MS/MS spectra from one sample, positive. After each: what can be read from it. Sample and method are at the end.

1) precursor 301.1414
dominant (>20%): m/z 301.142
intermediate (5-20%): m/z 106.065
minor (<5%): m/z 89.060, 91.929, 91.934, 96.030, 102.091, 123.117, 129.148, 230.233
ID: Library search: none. Formula: undetermined. Small ions: 123.117 C9H15+, 106.065 C7H8N+, 89.060 C4H9O2+. RT = 5.5 min

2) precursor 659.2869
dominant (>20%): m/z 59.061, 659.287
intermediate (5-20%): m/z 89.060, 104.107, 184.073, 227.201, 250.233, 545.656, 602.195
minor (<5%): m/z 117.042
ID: Best ion formula, uncertain: C33H50NaO8P2+. This ion alone may not settle the call. RT = 5.3 min

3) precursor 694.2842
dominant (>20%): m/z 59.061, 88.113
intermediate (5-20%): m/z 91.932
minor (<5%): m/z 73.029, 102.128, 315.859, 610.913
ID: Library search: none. Formula: undetermined. Small ions: 88.113 C5H14N+, 59.061 C2H7N2+. RT = 5.5 min

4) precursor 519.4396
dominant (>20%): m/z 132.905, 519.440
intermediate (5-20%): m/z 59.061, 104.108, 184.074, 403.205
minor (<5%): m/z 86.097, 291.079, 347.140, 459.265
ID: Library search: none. Formula: undetermined. Small ions: 104.108 C5H14NO+, 86.097 C5H12N+, 59.061 C2H7N2+. RT = 5.3 min

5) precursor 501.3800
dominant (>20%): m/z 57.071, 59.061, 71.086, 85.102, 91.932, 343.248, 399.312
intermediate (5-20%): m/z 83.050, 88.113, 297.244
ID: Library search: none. Formula: undetermined. Small ions: 88.113 C5H14N+, 85.102 C6H13+, 71.086 C5H11+, 59.061 C2H7N2+, 57.071 C4H9+. RT = 5.5 min

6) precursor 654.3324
dominant (>20%): m/z 337.024, 637.307 [C33H51O8P2+ loss of NH3], 638.310
intermediate (5-20%): m/z 57.071 [C4H9+], 83.050 [C5H7O+], 147.117 [C11H15+], 393.087 [C15H23O8P2+], 525.182 [C25H35O8P2+ loss of C8H19N], 581.243 [C29H43O8P2+ loss of C4H11N]
minor (<5%): m/z 260.993 [C5H11O8P2+]
ID: [M+NH4]+ of C33H50O8P2; best candidate, uncertain: CC(C)(C)c1ccc(OP2(=O)OCC3(CO2)COP(=O)(Oc2ccc(C(C)(C)C)cc2C(C)(C)C)OC3)c(C(C)(C)C)c1. RT = 5.3 min.
Chance of each structure for C33H50O8P2 [M+NH4]+: 0.63 CC(C)(C)c1ccc(OP2(=O)OCC3(CO2)COP(=O)(Oc2ccc(C(C)(C)C)cc2C(C)(C)C)OC3)c(C(C)(C)C)c1 | 0.37 other

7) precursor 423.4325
dominant (>20%): m/z 84.082 [C5H10N+], 88.113 [C5H14N+]
intermediate (5-20%): m/z 58.066 [C3H8N+], 123.117 [C9H15+], 423.433 [precursor]
minor (<5%): m/z 91.933, 284.296
ID: [M+H]+ of C27H54N2O; probably N-(2,2,6,6-tetramethylpiperidin-4-yl)octadecanamide, CCCCCCCCCCCCCCCCCC(=O)NC1CC(C)(C)NC(C)(C)C1 or a near isomer. RT = 5.4 min.
Chance of each structure for C27H54N2O [M+H]+: 0.74 N-(2,2,6,6-tetramethylpiperidin-4-yl)octadecanamide, CCCCCCCCCCCCCCCCCC(=O)NC1CC(C)(C)NC(C)(C)C1 | 0.26 other

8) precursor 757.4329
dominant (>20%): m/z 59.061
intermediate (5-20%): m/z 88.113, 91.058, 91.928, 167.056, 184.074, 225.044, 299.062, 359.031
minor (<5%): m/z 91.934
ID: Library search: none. Formula: undetermined. Small ions: 88.113 C5H14N+, 59.061 C2H7N2+. RT = 5.4 min

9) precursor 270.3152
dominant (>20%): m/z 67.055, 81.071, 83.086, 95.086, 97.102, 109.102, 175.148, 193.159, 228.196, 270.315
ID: Ion formula C18H40N+; adduct and structure open. RT = 5.3 min

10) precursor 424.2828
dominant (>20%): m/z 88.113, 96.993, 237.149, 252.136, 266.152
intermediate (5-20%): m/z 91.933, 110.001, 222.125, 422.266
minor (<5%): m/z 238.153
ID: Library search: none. Formula candidates: C20H43NO6P+ (score 0.47, explains 79%). Small ions: 88.113 C5H14N+. RT = 5.3 min

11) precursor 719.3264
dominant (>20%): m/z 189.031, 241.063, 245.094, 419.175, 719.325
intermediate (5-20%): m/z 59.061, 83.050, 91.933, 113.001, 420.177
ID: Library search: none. Formula: undetermined. Small ions: 59.061 C2H7N2+. RT = 5.5 min

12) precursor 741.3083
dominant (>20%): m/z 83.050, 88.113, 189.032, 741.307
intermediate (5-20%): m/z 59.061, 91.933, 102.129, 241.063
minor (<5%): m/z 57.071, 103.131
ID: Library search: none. Formula: undetermined. Small ions: 102.129 C6H16N+, 88.113 C5H14N+, 59.061 C2H7N2+, 57.071 C4H9+. RT = 5.4 min

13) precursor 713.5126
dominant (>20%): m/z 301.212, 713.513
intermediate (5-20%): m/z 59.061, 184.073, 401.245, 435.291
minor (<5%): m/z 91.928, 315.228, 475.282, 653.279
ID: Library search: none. Formula: undetermined. Small ions: 59.061 C2H7N2+. RT = 5.3 min

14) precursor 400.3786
dominant (>20%): m/z 59.050 [C3H7O+], 101.060 [C5H9O2+], 400.380 [precursor]
intermediate (5-20%): m/z 59.061, 73.029 [C3H5O2+], 91.931
minor (<5%): m/z 74.029, 82.074, 361.937
ID: Best ion formula, uncertain: C24H50NO3+. RT = 5.5 min

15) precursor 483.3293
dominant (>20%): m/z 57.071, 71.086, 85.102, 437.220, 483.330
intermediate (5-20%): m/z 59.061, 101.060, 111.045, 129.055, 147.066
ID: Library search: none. Formula: undetermined. Small ions: 85.102 C6H13+, 71.086 C5H11+, 59.061 C2H7N2+, 57.071 C4H9+. RT = 5.3 min

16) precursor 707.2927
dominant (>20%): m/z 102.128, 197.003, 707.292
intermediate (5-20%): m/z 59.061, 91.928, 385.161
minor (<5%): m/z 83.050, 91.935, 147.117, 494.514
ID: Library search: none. Formula: undetermined. Small ions: 147.117 C11H15+, 102.128 C6H16N+, 59.061 C2H7N2+. RT = 5.4 min

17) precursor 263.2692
dominant (>20%): m/z 132.139 [C7H18NO+ loss of C7H17NO], 219.175
intermediate (5-20%): m/z 86.097 [C5H12N+ loss of C9H23NO2]
minor (<5%): m/z 133.142
ID: Best ion formula, uncertain: C14H35N2O2+. RT = 5.5 min

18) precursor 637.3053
dominant (>20%): m/z 147.117 [C11H15+], 637.306 [precursor]
intermediate (5-20%): m/z 57.071 [C4H9+], 83.050 [C5H7O+], 337.024, 393.087 [C15H23O8P2+], 449.149 [C19H31O8P2+ loss of C14H20], 581.245 [C29H43O8P2+ loss of C4H8]
minor (<5%): m/z 91.930, 151.016 [C4H8O4P+]
ID: Best ion formula, uncertain: C33H51O8P2+. RT = 5.3 min

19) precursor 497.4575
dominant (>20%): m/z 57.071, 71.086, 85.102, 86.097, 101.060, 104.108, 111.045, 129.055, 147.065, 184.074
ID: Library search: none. Formula: undetermined. Small ions: 104.108 C5H14NO+, 86.097 C5H12N+, 85.102 C6H13+, 71.086 C5H11+, 57.071 C4H9+. RT = 5.3 min

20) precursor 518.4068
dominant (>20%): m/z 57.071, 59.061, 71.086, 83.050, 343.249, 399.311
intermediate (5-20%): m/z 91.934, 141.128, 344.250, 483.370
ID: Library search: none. Formula: undetermined. Losses from the precursor: H2O + NH3 to 483.370. Small ions: 71.086 C5H11+, 59.061 C2H7N2+, 57.071 C4H9+. RT = 5.5 min

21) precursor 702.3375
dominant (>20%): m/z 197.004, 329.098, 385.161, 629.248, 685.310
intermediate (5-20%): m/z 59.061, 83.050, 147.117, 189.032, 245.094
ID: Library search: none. Formula: undetermined. Small ions: 59.061 C2H7N2+. RT = 5.5 min

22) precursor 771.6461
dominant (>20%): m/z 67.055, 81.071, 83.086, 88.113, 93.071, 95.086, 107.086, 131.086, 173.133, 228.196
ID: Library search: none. Formula: undetermined. Small ions: 173.133 C13H17+, 131.086 C10H11+, 107.086 C8H11+, 95.086 C7H11+, 93.071 C7H9+, 88.113 C5H14N+, 83.086 C6H11+, 81.071 C6H9+, 67.055 C5H7+. RT = 5.3 min

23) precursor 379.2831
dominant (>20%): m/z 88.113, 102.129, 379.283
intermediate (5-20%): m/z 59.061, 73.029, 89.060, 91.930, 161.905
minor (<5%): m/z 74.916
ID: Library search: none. Formula: undetermined. Small ions: 102.129 C6H16N+, 89.060 C4H9O2+, 88.113 C5H14N+, 73.029 C3H5O2+, 59.061 C2H7N2+. RT = 5.4 min

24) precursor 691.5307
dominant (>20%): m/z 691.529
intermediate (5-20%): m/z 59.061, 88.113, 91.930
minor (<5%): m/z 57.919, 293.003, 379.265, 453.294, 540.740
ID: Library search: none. Formula: undetermined. Small ions: 88.113 C5H14N+, 59.061 C2H7N2+. RT = 5.4 min

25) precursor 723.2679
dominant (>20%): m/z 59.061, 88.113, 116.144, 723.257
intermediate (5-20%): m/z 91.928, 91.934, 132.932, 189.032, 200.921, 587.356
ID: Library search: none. Formula: undetermined. Small ions: 116.144 C7H18N+, 88.113 C5H14N+, 59.061 C2H7N2+. RT = 5.5 min

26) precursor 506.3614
dominant (>20%): m/z 59.061, 86.097 [C5H12N+], 163.016 [C5H8O4P+], 506.362 [precursor]
intermediate (5-20%): m/z 57.071 [C4H9+], 88.113 [C5H14N+], 102.128 [C6H16N+], 125.000 [C2H6O4P+], 184.074 [C5H15NO4P+], 447.287 [C23H44O6P+ loss of C3H9N]
ID: Best ion formula, uncertain: C26H53NO6P+. A better scan would help confirm this. RT = 5.4 min

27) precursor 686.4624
dominant (>20%): m/z 83.050 [C5H7O+], 101.041, 107.050 [C7H7O+], 147.081 [C10H11O+], 157.067 [C11H9O+], 219.174 [C15H23O+], 279.123 [C15H19O5+], 413.309 [C27H41O3+], 445.187 [C24H29O8+]
intermediate (5-20%): m/z 163.112 [C11H15O+]
ID: Ion C40H64NO8+, likely [M+NH4]+ of C40H60O8; structure open. Class: Benzene and substituted derivatives. RT = 5.3 min.
Chance of each structure for C40H60O8 [M+NH4]+: 0.15 CC(C)(C)c1cc(CCC(=O)OCC2(COC(=O)CCc3cc(C(C)(C)C)c(O)c(C(C)(C)C)c3)COCOC2)cc(C(C)(C)C)c1O (in silico) | 0.04 CC(COC=O)(COC(=O)CCc1cc(C(C)(C)C)c(O)c(C(C)(C)C)c1)COC(=O)CCc1cc(C(C)(C)C)c(O)c(C(C)(C)C)c1 | 0.81 other

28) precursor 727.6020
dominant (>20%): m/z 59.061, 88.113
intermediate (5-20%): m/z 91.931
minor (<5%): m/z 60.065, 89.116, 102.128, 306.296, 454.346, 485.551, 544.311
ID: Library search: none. Formula: undetermined. Small ions: 88.113 C5H14N+, 59.061 C2H7N2+. RT = 5.4 min

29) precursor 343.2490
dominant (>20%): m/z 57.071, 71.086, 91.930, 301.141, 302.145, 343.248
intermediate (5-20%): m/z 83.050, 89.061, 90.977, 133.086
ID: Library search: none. Formula: undetermined. Small ions: 89.061 C4H9O2+, 71.086 C5H11+, 57.071 C4H9+. RT = 5.4 min

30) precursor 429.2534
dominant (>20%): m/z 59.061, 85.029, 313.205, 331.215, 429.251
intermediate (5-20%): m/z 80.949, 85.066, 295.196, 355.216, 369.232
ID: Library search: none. Formula: undetermined. Losses from the precursor: C2H4O2 to 369.232. Small ions: 85.029 C4H5O2+, 59.061 C2H7N2+. RT = 5.3 min

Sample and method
Source: Homo sapiens
Mass spectrometer: Q-Exactive
Preparation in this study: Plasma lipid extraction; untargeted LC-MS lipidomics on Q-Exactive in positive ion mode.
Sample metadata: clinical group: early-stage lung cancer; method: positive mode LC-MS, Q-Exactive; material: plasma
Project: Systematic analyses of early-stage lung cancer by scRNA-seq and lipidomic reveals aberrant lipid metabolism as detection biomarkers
